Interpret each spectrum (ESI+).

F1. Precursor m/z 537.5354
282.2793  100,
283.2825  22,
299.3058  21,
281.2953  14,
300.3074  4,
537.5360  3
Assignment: Tentatively N-[2-(hexadecanoylamino)ethyl]hexadecanamide, CCCCCCCCCCCCCCCC(=O)NCCNC(=O)CCCCCCCCCCCCCCC or a related isomer (C34H68N2O2, [M+H]+). Likely class: Fatty Acyls. Confidence 0.68. Elutes at 719 s.
Chance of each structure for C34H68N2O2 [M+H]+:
- N-[2-(hexadecanoylamino)ethyl]hexadecanamide, CCCCCCCCCCCCCCCC(=O)NCCNC(=O)CCCCCCCCCCCCCCC: 0.68
- none of these: 0.32
Peak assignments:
- 281.2953 C18H37N2+
- 282.2793 C18H36NO+
- 299.3058 C18H39N2O+
- 537.5360 precursor

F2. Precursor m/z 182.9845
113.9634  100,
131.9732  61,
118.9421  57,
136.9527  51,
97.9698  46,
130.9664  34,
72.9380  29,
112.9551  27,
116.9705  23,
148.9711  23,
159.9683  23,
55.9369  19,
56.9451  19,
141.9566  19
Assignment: Likely inorganic or metal-containing ion. Confidence 0.80. Elutes at 805 s.

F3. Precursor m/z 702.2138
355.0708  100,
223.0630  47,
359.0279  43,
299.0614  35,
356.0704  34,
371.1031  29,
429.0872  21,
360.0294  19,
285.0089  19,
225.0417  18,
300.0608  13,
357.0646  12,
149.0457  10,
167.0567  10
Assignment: Likely siloxane background ion. Confidence 0.95. Elutes at 601 s.

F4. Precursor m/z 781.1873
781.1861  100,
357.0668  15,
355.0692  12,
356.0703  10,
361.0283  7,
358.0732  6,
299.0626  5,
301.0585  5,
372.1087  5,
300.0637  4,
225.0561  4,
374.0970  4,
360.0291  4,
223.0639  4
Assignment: Likely siloxane background ion. Confidence 0.95. Elutes at 628 s.

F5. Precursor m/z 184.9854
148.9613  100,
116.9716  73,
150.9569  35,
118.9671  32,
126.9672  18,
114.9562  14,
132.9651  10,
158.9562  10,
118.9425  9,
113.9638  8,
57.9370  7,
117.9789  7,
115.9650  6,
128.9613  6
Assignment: Likely inorganic or metal-containing ion. Confidence 0.80. Elutes at 794 s.

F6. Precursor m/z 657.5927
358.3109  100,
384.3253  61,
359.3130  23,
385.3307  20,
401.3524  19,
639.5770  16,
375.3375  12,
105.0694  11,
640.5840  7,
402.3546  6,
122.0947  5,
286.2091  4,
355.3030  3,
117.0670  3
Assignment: Tentative composition C42H77N2O3+. Confidence 0.61. Elutes at 632 s.
Peak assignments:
- 105.0694 C8H9+
- 358.3109 C24H40NO+
- 375.3375 C24H43N2O+
- 384.3253 C26H42NO+
- 401.3524 C26H45N2O+

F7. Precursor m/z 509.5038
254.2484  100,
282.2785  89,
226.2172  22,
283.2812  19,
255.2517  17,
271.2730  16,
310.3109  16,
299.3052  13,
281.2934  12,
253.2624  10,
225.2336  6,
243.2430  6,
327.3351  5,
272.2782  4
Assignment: Tentatively N-[2-(tetradecanoylamino)ethyl]hexadecanamide, CCCCCCCCCCCCCCCC(=O)NCCNC(=O)CCCCCCCCCCCCC or a related isomer (C32H64N2O2, [M+H]+). Likely class: Fatty Acyls. Confidence 0.50. Elutes at 670 s.
Chance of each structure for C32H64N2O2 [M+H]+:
- N-[2-(tetradecanoylamino)ethyl]hexadecanamide, CCCCCCCCCCCCCCCC(=O)NCCNC(=O)CCCCCCCCCCCCC: 0.50
- none of these: 0.50
Peak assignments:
- 225.2336 C14H29N2+
- 226.2172 C14H28NO+
- 243.2430 C14H31N2O+
- 254.2484 C16H32NO+
- 271.2730 C16H35N2O+
- 282.2785 C18H36NO+
- 299.3052 C18H39N2O+
- 310.3109 C20H40NO+ loss of C12H25NO

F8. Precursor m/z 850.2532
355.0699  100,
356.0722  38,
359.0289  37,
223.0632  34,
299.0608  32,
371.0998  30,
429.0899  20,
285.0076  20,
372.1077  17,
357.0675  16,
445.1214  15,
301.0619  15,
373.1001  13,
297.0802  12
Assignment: Likely siloxane background ion. Confidence 0.95. Elutes at 657 s.

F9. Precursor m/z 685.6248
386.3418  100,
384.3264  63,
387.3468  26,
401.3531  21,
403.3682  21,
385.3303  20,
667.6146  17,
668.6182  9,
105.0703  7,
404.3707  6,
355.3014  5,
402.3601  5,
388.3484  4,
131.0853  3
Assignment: Tentative composition C44H81N2O3+. Confidence 0.59. Elutes at 663 s.
Chance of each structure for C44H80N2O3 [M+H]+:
- CCCCCCCCCCCCCCCCCC(=O)NCc1cccc(CNC(=O)CCCCCCCCCCC(O)CCCCCC)c1: 0.26
- none of these: 0.74
Peak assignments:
- 105.0703 C8H9+
- 355.3014 C25H39O+
- 384.3264 C26H42NO+
- 386.3418 C26H44NO+
- 401.3531 C26H45N2O+
- 403.3682 C26H47N2O+
- 667.6146 C44H79N2O2+ loss of H2O

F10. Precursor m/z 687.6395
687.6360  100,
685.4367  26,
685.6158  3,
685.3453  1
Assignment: Ion formula C42H84N2NaO3+; adduct and structure open. This ion alone may not settle the call. Elutes at 680 s.

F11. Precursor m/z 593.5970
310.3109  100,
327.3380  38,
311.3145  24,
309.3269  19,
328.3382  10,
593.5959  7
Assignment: Likely CCCCCCCCCCCCCCCCCC(=O)NCCNC(=O)CCCCCCCCCCCCCCCCC or a close isomer (C38H76N2O2, [M+H]+). Likely class: Fatty Acyls. Confidence 0.75. Elutes at 716 s.
Chance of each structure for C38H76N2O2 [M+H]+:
- CCCCCCCCCCCCCCCCCC(=O)NCCNC(=O)CCCCCCCCCCCCCCCCC: 0.75
- none of these: 0.25
Peak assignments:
- 309.3269 C20H41N2+
- 310.3109 C20H40NO+
- 327.3380 C20H43N2O+
- 593.5959 precursor

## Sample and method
Instrument: maXis
Study design: Beverage samples (teas, coffees, juices, sodas, milks, beers, wines, fermented drinks) were profiled by untargeted LC-MS/MS after ethanol extraction. The study catalogues food metabolomes for a food ontology; there is no treatment design.
Method: C18 UHPLC, positive mode, maXis Impact
Run type: blank
Data set: GFOP - Food - Beverage - plate28 beverage
MassIVE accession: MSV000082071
